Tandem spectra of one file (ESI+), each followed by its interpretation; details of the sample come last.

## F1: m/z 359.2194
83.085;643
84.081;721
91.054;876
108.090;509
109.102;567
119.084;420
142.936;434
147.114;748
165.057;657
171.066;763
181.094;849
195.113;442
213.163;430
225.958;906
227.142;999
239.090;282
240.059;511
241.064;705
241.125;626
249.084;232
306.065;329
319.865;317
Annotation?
Low-mass fragments fit 91.054 C7H7+, 84.081 C5H10N+, 83.085 C6H11+. Possible markers: 91.054 (benzyl or tropylium), 84.081 (lysine or pipecolate immonium). RT = 2.0 min

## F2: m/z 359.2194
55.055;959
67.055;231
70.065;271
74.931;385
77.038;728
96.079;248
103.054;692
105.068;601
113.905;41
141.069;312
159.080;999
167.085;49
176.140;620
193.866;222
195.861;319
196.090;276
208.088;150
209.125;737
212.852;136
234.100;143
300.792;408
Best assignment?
Low-mass fragments fit 141.069 C11H9+, 103.054 C8H7+, 77.038 C6H5+, 70.065 C4H8N+, 67.055 C5H7+, 55.055 C4H7+. Possible markers: 70.065 (proline immonium). RT = 2.0 min

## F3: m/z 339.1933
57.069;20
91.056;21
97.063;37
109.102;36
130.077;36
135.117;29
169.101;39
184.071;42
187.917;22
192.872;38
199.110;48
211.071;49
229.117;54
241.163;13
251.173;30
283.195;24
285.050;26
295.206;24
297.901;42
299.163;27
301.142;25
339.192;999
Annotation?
Low-mass fragments fit 169.101 C13H13+, 135.117 C10H15+, 109.102 C8H13+, 57.069 C4H9+. RT = 2.0 min

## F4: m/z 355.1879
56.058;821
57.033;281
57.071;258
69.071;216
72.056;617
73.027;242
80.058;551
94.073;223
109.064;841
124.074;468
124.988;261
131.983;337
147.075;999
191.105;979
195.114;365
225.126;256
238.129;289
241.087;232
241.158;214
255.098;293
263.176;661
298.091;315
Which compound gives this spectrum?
Low-mass fragments fit 57.071 C4H9+, 57.033 C3H5O+. RT = 2.0 min

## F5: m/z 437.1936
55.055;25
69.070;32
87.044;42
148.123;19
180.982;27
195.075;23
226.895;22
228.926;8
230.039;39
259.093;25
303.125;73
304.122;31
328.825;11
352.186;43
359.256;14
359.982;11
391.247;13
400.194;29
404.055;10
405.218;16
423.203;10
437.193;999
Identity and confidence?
The ion is C24H30NaO6+. This scan alone may not settle the call. RT = 2.0 min

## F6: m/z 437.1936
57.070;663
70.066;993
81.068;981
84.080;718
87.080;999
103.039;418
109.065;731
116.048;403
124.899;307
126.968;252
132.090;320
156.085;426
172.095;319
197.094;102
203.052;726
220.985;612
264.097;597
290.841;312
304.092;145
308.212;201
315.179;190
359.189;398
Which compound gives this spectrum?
Low-mass fragments fit 109.065 C7H9O+, 103.039 C4H7O3+, 70.066 C4H8N+, 57.070 C4H9+. Possible markers: 70.066 (proline immonium). RT = 2.0 min

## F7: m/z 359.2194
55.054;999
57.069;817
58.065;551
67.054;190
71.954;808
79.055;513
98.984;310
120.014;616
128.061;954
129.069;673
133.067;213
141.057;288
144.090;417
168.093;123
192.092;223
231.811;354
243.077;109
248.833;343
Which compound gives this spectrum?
Tentative composition C20H32NaO4+. Confidence 0.71. RT = 2.0 min.
Candidates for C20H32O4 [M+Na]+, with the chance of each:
- PGB1, CCCCCC(O)C=CC1=C(CCCCCCC(=O)O)C(=O)CC1 (0.11)
- something else (0.89)
Peak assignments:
- 55.054 = C4H7+
- 57.069 = C4H9+
- 67.054 = C5H7+
- 79.055 = C6H7+
- 129.069 = C10H9+
- 168.093 = C13H12+•

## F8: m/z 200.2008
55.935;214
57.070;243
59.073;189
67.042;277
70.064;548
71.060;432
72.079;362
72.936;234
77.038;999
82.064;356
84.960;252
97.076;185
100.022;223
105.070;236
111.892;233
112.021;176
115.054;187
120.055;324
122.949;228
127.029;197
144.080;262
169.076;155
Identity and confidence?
Likely formula C12H25NO ([M+H]+, ion C12H26NO+). Some main peaks are unassigned, so the spectrum may be mixed. RT = 2.0 min

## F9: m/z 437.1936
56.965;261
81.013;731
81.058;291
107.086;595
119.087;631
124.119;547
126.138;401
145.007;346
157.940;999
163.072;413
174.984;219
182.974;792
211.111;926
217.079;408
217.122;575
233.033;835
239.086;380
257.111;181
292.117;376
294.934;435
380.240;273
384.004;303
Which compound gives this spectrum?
Tentative composition C24H30NaO6+. This scan alone may not settle the call. Some main peaks are unassigned, so the spectrum may be mixed. RT = 2.1 min

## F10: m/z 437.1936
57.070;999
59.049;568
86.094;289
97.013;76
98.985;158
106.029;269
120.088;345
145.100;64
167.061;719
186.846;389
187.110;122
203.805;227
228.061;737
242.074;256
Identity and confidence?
Tentative composition C24H30NaO6+. This scan alone may not settle the call. RT = 2.1 min

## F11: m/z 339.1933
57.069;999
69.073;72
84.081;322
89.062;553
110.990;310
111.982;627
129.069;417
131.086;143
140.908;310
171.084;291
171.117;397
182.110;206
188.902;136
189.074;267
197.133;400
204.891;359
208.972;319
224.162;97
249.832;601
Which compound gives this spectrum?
Low-mass fragments fit 171.117 C13H15+, 131.086 C10H11+, 129.069 C10H9+, 84.081 C5H10N+, 57.069 C4H9+. Possible markers: 84.081 (lysine or pipecolate immonium). RT = 2.1 min

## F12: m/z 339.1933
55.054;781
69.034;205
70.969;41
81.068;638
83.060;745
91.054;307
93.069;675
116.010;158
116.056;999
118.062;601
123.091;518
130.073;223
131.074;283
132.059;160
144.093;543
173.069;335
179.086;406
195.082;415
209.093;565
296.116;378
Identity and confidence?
Likely formula C20H28O3 ([M+Na]+, ion C20H28NaO3+). This scan alone may not settle the call. Confidence 0.76. RT = 2.1 min.
Candidates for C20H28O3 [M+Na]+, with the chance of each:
- 5,6-epoxyretinoate, CC(C=CC12OC1(C)CCCC2(C)C)=CC=CC(C)=CC(=O)O (0.17)
- 15-deoxy-PGJ2, CCCCCC=CC=C1C(=O)C=CC1CC=CCCCC(=O)O (0.12)
- hydroxyretinoate, CC(C=CC1=C(C)C(O)CCC1(C)C)=CC=CC(C)=CC(=O)O (0.03)
- something else (0.68)
Peak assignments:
- 55.054 = C4H7+
- 69.034 = C4H5O+
- 91.054 = C7H7+
- 93.069 = C7H9+
- 144.093 = C11H12+•
- 179.086 = C14H11+ loss of C6H17NaO3
- 209.093 = C13H14NaO+ loss of C7H14O2

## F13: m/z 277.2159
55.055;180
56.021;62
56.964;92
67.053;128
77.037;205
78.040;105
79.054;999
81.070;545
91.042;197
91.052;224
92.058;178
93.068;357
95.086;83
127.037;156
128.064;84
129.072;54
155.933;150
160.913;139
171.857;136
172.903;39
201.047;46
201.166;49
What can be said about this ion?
Likely formula C18H28O2 ([M+H]+, ion C18H29O2+). Confidence 0.71. RT = 2.1 min.
Peak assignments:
- 55.055 = C4H7+
- 67.053 = C5H7+
- 79.054 = C6H7+ loss of C12H22O2
- 81.070 = C6H9+ loss of C12H20O2
- 95.086 = C7H11+ loss of C11H18O2

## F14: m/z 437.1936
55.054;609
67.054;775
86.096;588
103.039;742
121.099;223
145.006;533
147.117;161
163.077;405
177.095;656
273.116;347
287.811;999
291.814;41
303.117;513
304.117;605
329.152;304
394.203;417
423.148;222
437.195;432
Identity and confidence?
Low-mass fragments fit 147.117 C11H15+, 103.039 C4H7O3+, 86.096 C5H12N+, 67.054 C5H7+, 55.054 C4H7+. Possible markers: 86.096 (leucine or isoleucine immonium). RT = 2.1 min

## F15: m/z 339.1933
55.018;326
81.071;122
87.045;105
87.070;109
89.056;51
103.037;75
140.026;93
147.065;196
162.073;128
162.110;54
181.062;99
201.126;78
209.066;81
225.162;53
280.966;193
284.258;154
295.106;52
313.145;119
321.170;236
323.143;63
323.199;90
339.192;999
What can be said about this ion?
Tentative composition C20H28NaO3+. This scan alone may not settle the call. RT = 2.1 min

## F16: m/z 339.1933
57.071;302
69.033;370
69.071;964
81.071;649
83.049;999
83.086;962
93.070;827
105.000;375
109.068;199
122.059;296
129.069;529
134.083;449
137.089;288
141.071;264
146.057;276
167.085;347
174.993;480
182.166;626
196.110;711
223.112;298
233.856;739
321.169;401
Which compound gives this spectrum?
Tentative composition C20H28NaO3+. Confidence 0.57. RT = 2.1 min.
Candidates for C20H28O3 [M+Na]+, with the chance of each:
- Sollasin D, COc1cc(C=C(C)CCC2(C)C(C)=CCCC2C)oc(=O)c1 (0.06)
- Royleanone, CC(C)C1=C(O)C2=C(C(=O)C1=O)C1(C)CCCC(C)(C)C1CC2 (0.05)
- something else (0.89)
Peak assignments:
- 69.033 = C4H5O+
- 69.071 = C5H9+
- 83.049 = C5H7O+
- 83.086 = C6H11+
- 93.070 = C7H9+
- 129.069 = C10H9+
- 141.071 = C11H9+ loss of C9H19NaO3
- 167.085 = C13H11+ loss of C7H17NaO3
- 196.110 = C11H16O3+•

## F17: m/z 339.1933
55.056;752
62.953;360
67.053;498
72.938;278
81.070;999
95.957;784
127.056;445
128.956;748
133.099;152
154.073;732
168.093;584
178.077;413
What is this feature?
Tentative composition C20H28NaO3+. This scan alone may not settle the call. Some main peaks are unassigned, so the spectrum may be mixed. RT = 2.1 min

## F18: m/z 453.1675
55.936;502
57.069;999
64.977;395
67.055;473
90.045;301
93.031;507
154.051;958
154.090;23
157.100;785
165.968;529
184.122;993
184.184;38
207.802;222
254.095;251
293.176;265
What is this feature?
Low-mass fragments fit 157.100 C12H13+, 154.051 C7H8NO3+, 67.055 C5H7+, 57.069 C4H9+. RT = 2.1 min

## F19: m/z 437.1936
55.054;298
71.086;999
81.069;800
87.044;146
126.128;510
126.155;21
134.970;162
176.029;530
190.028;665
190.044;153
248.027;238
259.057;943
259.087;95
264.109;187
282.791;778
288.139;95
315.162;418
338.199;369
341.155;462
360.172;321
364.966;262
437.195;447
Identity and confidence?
Tentative composition C24H30NaO6+. This scan alone may not settle the call. Confidence 0.80. RT = 2.1 min.
Peak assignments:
- 55.054 = C4H7+
- 71.086 = C5H11+
- 81.069 = C6H9+
- 87.044 = C4H7O2+
- 259.057 = C12H12NaO5+ loss of C12H18O
- 360.172 = C24H24O3+•
- 437.195 = C24H30NaO6+ precursor

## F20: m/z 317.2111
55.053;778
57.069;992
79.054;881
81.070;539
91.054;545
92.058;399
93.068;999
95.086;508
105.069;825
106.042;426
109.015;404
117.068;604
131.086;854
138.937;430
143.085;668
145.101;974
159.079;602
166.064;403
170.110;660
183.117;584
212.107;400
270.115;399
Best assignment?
The ion is C20H29O3+. Confidence 1.00. RT = 2.1 min.
Peak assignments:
- 55.053 = C4H7+
- 57.069 = C4H9+
- 79.054 = C6H7+
- 81.070 = C6H9+
- 91.054 = C7H7+
- 95.086 = C7H11+
- 105.069 = C8H9+
- 106.042 = C7H6O+•
- 131.086 = C10H11+ loss of C10H18O3
- 143.085 = C11H11+ loss of C9H18O3
- 145.101 = C11H13+ loss of C9H16O3
- 170.110 = C13H14+•
- 183.117 = C14H15+ loss of C6H14O3

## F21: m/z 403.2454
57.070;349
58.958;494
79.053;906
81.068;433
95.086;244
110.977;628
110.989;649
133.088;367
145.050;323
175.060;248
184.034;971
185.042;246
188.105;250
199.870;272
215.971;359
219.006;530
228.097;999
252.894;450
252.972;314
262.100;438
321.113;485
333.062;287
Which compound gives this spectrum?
Tentative composition C22H36NaO5+. RT = 2.1 min

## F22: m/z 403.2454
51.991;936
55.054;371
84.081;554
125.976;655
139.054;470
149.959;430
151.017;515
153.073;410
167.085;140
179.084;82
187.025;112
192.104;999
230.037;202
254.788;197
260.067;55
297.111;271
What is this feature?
Low-mass fragments fit 84.081 C5H10N+, 55.054 C4H7+. Possible markers: 84.081 (lysine or pipecolate immonium). RT = 2.1 min

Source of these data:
Organism: Tunicata
Mass spectrometer: 6545 Q-TOF LC/MS
Preparation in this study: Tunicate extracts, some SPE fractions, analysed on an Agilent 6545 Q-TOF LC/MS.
Method: Agilent 6545 Q-TOF LC/MS
Material: tunicate
Title: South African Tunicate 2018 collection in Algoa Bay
